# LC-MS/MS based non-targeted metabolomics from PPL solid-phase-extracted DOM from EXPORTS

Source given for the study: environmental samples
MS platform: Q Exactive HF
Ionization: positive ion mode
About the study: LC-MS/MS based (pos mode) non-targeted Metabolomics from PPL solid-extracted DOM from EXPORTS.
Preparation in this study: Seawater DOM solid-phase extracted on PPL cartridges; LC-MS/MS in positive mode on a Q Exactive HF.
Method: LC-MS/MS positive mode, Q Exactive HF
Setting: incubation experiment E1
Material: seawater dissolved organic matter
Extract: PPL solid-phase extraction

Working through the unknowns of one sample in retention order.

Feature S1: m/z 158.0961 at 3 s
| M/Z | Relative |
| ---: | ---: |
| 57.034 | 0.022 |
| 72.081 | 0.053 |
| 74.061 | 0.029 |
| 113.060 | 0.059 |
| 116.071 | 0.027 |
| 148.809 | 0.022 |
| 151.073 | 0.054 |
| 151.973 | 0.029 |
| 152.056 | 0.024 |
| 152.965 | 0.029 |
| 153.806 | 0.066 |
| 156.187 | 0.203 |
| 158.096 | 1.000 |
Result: Ion formula C11H12N+; adduct and structure open. May be an in-source fragment.

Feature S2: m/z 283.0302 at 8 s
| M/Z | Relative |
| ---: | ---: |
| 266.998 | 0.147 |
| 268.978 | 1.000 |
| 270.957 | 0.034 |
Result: Reads as inorganic or metal-containing ion.

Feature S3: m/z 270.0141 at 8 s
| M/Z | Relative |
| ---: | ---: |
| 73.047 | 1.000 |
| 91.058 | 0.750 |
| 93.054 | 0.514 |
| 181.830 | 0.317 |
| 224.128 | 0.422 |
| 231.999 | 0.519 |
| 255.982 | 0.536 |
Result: Reads as siloxane background ion. This scan alone may not settle the call.
